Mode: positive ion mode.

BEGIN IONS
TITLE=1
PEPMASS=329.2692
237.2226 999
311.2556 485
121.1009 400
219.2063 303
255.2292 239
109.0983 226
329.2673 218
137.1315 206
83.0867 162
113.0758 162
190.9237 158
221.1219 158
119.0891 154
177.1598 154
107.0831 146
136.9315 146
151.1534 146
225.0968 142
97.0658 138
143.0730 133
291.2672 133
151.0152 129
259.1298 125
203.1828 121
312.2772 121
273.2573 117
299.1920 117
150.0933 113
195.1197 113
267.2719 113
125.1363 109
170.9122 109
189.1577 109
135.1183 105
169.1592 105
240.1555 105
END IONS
Ion C19H37O4+, likely [M+H]+ of C19H36O4; structure open. Some main peaks are unassigned, so the spectrum may be mixed. It comes off at 5.7 min.

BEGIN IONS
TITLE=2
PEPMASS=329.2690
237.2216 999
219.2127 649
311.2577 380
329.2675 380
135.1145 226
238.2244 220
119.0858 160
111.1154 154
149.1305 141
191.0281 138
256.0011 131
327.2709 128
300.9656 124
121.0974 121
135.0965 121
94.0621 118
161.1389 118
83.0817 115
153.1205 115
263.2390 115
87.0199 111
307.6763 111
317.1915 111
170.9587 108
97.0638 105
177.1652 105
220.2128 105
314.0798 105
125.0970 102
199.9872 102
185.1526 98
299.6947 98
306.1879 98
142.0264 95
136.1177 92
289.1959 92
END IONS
A weak lead: MG 16:1, C19H36O4, [M+H]+. It comes off at 5.7 min.

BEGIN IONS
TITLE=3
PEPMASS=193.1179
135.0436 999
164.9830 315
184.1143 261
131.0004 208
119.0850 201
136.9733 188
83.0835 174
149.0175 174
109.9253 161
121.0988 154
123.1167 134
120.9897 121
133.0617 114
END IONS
Small ions: 123.1167 C9H15+. It comes off at 5.7 min.

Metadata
Organism: Mus musculus
Instrument: maXis
Study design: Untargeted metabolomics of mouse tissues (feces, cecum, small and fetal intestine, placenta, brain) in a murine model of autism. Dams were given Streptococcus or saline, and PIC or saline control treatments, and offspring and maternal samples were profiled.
Dataset: CalTech murine model autism study
Tags: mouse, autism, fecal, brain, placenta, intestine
